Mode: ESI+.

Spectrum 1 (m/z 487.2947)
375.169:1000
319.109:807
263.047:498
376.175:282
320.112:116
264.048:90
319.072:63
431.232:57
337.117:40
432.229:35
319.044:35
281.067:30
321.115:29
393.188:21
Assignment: Best ion formula, uncertain: C29H44O4P+. A better scan would help confirm this. Retention 409 s.

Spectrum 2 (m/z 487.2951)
319.108:1000 C17H20O4P+ (C12H24 lost)
263.046:847 C13H12O4P+
375.170:824 C21H28O4P+ (C8H16 lost)
320.113:186
376.175:181
264.049:100
431.238:59 C25H36O4P+ (C4H8 lost)
321.112:37
377.177:30
432.241:23
Assignment: Tentatively CC(C)(C)c1cc2c(c(C(C)(C)C)c1)OP(=O)(O)Oc1c(cc(C(C)(C)C)cc1C(C)(C)C)C2 (C29H43O4P, [M+H]+). Likely class: Organic phosphoric acids and derivatives. Retention 411 s.
Structure candidates for C29H43O4P [M+H]+, most likely first: CC(C)(C)c1cc2c(c(C(C)(C)C)c1)OP(=O)(O)Oc1c(cc(C(C)(C)C)cc1C(C)(C)C)C2, p=58%; not listed, p=42%

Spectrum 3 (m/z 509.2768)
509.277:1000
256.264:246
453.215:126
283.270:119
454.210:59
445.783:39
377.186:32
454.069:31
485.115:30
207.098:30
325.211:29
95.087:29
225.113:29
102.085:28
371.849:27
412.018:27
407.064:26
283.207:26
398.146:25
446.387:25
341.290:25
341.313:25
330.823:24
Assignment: Best ion formula, uncertain: C29H43NaO4P+. This ion alone may not settle the call. Retention 411 s.

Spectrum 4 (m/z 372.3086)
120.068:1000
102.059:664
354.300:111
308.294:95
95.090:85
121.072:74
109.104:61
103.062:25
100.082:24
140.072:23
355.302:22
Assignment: Composition C21H42NO4+; not identified further. A better scan would help confirm this. Much of the strong signal is not assigned to this ion. Retention 425 s.

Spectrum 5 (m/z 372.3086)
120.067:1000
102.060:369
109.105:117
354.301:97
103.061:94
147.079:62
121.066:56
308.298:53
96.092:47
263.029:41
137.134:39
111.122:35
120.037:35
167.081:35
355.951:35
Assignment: Composition C21H42NO4+; not identified further. A better scan would help confirm this. Much of the strong signal is not assigned to this ion. Retention 426 s.

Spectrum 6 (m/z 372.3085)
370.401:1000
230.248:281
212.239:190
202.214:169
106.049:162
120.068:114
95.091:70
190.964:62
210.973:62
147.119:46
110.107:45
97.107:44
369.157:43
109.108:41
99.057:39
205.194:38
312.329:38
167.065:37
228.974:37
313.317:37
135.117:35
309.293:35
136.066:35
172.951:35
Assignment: Best ion formula, uncertain: C21H42NO4+. Much of the strong signal is not assigned to this ion. Retention 429 s.

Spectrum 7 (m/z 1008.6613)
685.451:1000
441.267:579
1008.669:484 C51H90N7O13+ (precursor)
227.175:445
455.300:403
686.455:395
568.393:394
437.303:382
324.211:325 C13H30N3O6+
554.357:316
328.182:284
199.182:235 C11H23N2O+
550.388:228
229.117:227
342.224:202
245.187:178 C12H25N2O3+
667.442:170
895.580:154
326.239:146 C12H32N5O5+
201.128:144 C14H17O+
523.469:143
570.341:118
569.398:113
586.374:110
343.208:110
990.669:107
459.287:105
683.428:103
Assignment: [M+H]+ of C51H89N7O13; probably Surfactin A, CC(C)CCCCCCCC1CC(=O)NC(CCC(=O)O)C(=O)NC(CC(C)C)C(=O)NC(CC(C)C)C(=O)NC(C(C)C)C(=O)NC(CC(=O)O)C(=O)NC(CC(C)C)C(=O)NC(CC(C)C)C(=O)O1 or a near isomer. Likely class: Peptidomimetics. Retention 441 s.
Structure candidates for C51H89N7O13 [M+H]+, most likely first: Surfactin A, CC(C)CCCCCCCC1CC(=O)NC(CCC(=O)O)C(=O)NC(CC(C)C)C(=O)NC(CC(C)C)C(=O)NC(C(C)C)C(=O)NC(CC(=O)O)C(=O)NC(CC(C)C)C(=O)NC(CC(C)C)C(=O)O1, p=13%; CCC(C)CCCCCCC1CC(=O)NC(CCC(=O)O)C(=O)NC(CC(C)C)C(=O)NC(CC(C)C)C(=O)NC(C(C)C)C(=O)NC(CC(=O)O)C(=O)NC(CC(C)C)C(=O)NC(CC(C)C)C(=O)O1, p=7%; CCC(C)C1NC(=O)C(CC(C)C)NC(=O)C(CC(=O)O)NC(=O)C(C(C)C)NC(=O)C(CC(C)C)NC(=O)C(CC(C)C)NC(=O)C(CCC(=O)O)NC(=O)CC(CCCCCCCC(C)C)OC1=O, p=5%; not listed, p=75%

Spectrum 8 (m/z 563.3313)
195.004:1000 C3H9NaO6P+
369.333:577
563.333:491 C26H53NaO9P+ (precursor)
176.992:490 C3H7NaO5P+
269.037:193
471.279:123
370.340:101
545.319:83 C26H51NaO8P+ (H2O lost)
472.289:46
489.294:37
409.330:36
371.333:33
196.001:29
115.038:23
277.289:22
178.000:21
Assignment: Tentatively the lipid LPG 20:0 (C26H53O9P, [M+Na]+). Retention 446 s.

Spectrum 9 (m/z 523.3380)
155.013:1000
369.331:604
98.986:183 H4O4P+
370.332:175
521.287:119
256.267:105
375.118:85
370.364:74
154.974:70 C2H4O6P+
119.090:67
505.320:67
173.025:64
263.988:63
407.810:61
229.061:59
197.047:56
338.113:56
136.064:55
Assignment: Likely the lipid LPG 20:0 (C26H53O9P, [M+H-H2O]+). Retention 447 s.

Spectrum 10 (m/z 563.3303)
195.003:1000 C3H9NaO6P+
369.334:412 C23H45O3+ (C3H8NaO6P lost)
563.329:364 C26H53NaO9P+ (precursor)
176.990:284
269.037:191
370.336:167
471.276:53 C21H44O9P+ (C5H9Na lost)
115.039:53 C5H7O3+
545.326:47 C26H51NaO8P+ (H2O lost)
489.289:42
251.026:38
196.000:25
368.978:23
217.031:21
Assignment: Tentatively the lipid LPG 20:0 (C26H53O9P, [M+Na]+). Retention 447 s.

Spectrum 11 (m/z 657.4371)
267.121:1000 C14H19O5+
323.184:895 C18H27O5+
415.174:259 C23H27O7+
324.186:198
163.114:192
471.238:185 C27H35O7+ (C12H26O lost)
527.299:158 C31H43O7+ (C8H18O lost)
259.167:149
219.173:146
149.061:130 C9H9O2+
268.125:121
433.184:68 C23H29O8+
107.054:64
416.175:60
161.084:55
379.253:55
472.237:49
528.304:44
205.124:36
260.175:34
269.128:32
203.108:30
325.188:25
220.177:25
159.083:23
489.241:22
Assignment: Tentatively CC(C)(C)c1cc(CCC(=O)OCC(CO)(CO)COC(=O)CCc2cc(C(C)(C)C)c(O)c(C(C)(C)C)c2)cc(C(C)(C)C)c1O (C39H60O8, [M+H]+). Likely class: Benzene and substituted derivatives. Retention 447 s.
Structure candidates for C39H60O8 [M+H]+, most likely first: CC(C)(C)c1cc(CCC(=O)OCC(CO)(CO)COC(=O)CCc2cc(C(C)(C)C)c(O)c(C(C)(C)C)c2)cc(C(C)(C)C)c1O, p=65%; CC(C)(C)c1cc(CCC(=O)OCC(C)(COC(=O)CCc2cc(C(C)(C)C)c(O)c(C(C)(C)C)c2)C(O)O)cc(C(C)(C)C)c1O, p=7%; not listed, p=28%

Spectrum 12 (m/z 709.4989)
537.487:1000 C34H65O4+ (C3H9O6P lost)
538.493:452
109.106:153
259.168:143
313.274:123 C19H37O3+
239.237:121 C16H31O+
537.412:106
299.259:90 C18H35O3+
95.093:86
167.977:77
285.238:69
566.522:65
539.492:63
137.137:57
155.007:55
207.211:47 C15H27+
240.242:46
211.201:43
97.103:43 C7H13+
423.188:43
467.212:42
123.085:41
328.283:41
110.115:40
151.153:40
453.244:40
221.230:39
99.086:38
Assignment: Ion C37H74O10P+, likely [M+H]+ of C37H73O10P; structure open. Likely class: Glycerophospholipids. Retention 452 s.

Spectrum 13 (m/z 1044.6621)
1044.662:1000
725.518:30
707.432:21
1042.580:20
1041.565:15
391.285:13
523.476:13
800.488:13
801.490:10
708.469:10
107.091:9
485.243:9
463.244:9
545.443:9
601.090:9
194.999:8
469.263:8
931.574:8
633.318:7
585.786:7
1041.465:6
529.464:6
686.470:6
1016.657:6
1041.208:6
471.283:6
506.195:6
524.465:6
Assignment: [M+Na]+ of C52H91N7O13; probably Surfactin B, CC(C)CCCCCCCCC1CC(=O)NC(CCC(=O)O)C(=O)NC(CC(C)C)C(=O)NC(CC(C)C)C(=O)NC(C(C)C)C(=O)NC(CC(=O)O)C(=O)NC(CC(C)C)C(=O)NC(CC(C)C)C(=O)O1 or a near isomer. A better scan would help confirm this. Retention 455 s.
Structure candidates for C52H91N7O13 [M+Na]+, most likely first: Surfactin B, CC(C)CCCCCCCCC1CC(=O)NC(CCC(=O)O)C(=O)NC(CC(C)C)C(=O)NC(CC(C)C)C(=O)NC(C(C)C)C(=O)NC(CC(=O)O)C(=O)NC(CC(C)C)C(=O)NC(CC(C)C)C(=O)O1, p=36%; Surfactin, CCCCCCCCCCCC1CC(=O)NC(CCC(=O)O)C(=O)NC(CC(C)C)C(=O)NC(CC(C)C)C(=O)NC(C(C)C)C(=O)NC(CC(=O)O)C(=O)NC(CC(C)C)C(=O)NC(CC(C)C)C(=O)O1, p=5%; not listed, p=59%

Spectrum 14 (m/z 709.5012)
537.485:1000
538.486:395
299.260:135 C18H35O3+
239.237:102 C16H31O+
111.121:93
95.092:80
539.499:78
565.507:78
109.102:76 C8H13+
151.150:72
313.264:58
207.203:55
285.246:55
167.979:54
137.137:45
241.242:45
313.286:41
355.290:41
185.988:40
267.952:39
127.144:39
707.510:37
437.205:36
123.108:34
510.219:33
119.083:33
142.948:33
177.090:33
Assignment: Ion C37H74O10P+, likely [M+H]+ of C37H73O10P; structure open. Likely class: Glycerophospholipids. Retention 455 s.

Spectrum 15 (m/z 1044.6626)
1044.660:1000 C52H91N7NaO13+ (precursor)
1042.579:47
1041.598:45
931.577:35
726.540:28
725.519:25
708.460:20
501.104:20
299.048:19
365.196:19
799.571:19
888.568:19
523.458:19
728.479:18
198.119:18
768.518:18
998.639:17
251.177:17
549.168:16
271.087:16
687.507:16
707.434:16
209.124:15 C6H17N4O4+
903.574:15
356.177:15
391.251:14
401.200:14
98.986:14
Assignment: Best ion formula, uncertain: C52H91N7NaO13+. A better scan would help confirm this. Retention 458 s.

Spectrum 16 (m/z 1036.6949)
685.450:1000
441.267:861
227.175:707 C12H23N2O2+
328.186:639
229.118:583
352.245:559
370.257:513
686.450:503
465.331:461
1036.686:439 C53H94N7O13+ (precursor)
342.200:419
483.341:408
199.180:399 C11H23N2O+
596.422:375
245.186:342 C12H25N2O3+
201.123:331
395.264:302
326.245:235 C17H32N3O3+
578.413:229
554.356:226
597.431:223
360.210:203
572.368:185
695.495:185
459.284:183
353.251:172
667.442:172
923.603:171
Assignment: Ion C53H94N7O13+, likely [M+H]+ of C53H93N7O13; structure open. Retention 470 s.
Structure candidates for C53H93N7O13 [M+H]+, most likely first: Surfactin C, CC(C)CCCCCCCCCC1CC(O)=NC(CCC(=O)O)C(O)=NC(CC(C)C)C(O)=NC(CC(C)C)C(O)=NC(C(C)C)C(O)=NC(CC(=O)O)C(O)=NC(CC(C)C)C(O)=NC(CC(C)C)C(=O)O1, p=11%; CCCCCCCCCCCCC1CC(=O)NC(CCC(=O)O)C(=O)NC(CC(C)C)C(=O)NC(CC(C)C)C(=O)NC(C(C)C)C(=O)NC(CC(=O)O)C(=O)NC(CC(C)C)C(=O)NC(CC(C)C)C(=O)O1, p=11%; CCC(C)CCCCCCCCC1CC(O)=NC(CCC(=O)O)C(O)=NC(CC(C)C)C(O)=NC(CC(C)C)C(O)=NC(C(C)C)C(O)=NC(CC(=O)O)C(O)=NC(CC(C)C)C(O)=NC(CC(C)C)C(=O)O1, p=6%; CC(C)CCCCCCCCCCC1OC(=O)C(CC(C)C)NC(=O)C(CC(C)C)NC(=O)C(CC(=O)O)NC(=O)C(C(C)C)NC(=O)C(CC(C)C)NC(=O)C(CC(C)C)NC(=O)C(CCC(=O)O)NC1=O, p=4%; not listed, p=68%

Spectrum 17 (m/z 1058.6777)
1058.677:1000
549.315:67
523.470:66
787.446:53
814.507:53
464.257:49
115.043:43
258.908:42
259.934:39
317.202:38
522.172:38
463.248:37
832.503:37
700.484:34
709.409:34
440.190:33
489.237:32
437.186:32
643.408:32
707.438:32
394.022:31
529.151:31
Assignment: Composition C53H93N7NaO13+; not identified further. Likely class: Peptidomimetics. A better scan would help confirm this. Retention 470 s.

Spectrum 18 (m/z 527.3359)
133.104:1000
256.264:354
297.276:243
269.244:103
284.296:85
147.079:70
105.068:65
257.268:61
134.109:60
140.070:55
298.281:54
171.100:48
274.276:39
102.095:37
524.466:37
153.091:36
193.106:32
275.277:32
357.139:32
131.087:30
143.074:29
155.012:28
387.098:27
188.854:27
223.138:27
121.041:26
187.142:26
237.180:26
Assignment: Best ion formula, uncertain: C32H47O6+. A better scan would help confirm this. Much of the strong signal is not assigned to this ion. Retention 480 s.

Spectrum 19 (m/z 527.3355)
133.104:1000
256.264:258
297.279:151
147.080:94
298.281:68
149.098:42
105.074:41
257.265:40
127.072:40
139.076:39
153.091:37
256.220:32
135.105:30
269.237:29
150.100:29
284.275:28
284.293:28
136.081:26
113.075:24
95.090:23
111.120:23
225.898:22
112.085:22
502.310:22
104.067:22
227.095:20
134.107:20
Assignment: Best ion formula, uncertain: C32H47O6+. A better scan would help confirm this. Much of the strong signal is not assigned to this ion. Retention 485 s.

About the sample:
Organism: Bacillus subtilis
MS platform: maXis
Genotype: morphotype S
Strain: EA-CB0015
Title: Morphotypes of Bacillus subtilis EA-CB0015
Tags: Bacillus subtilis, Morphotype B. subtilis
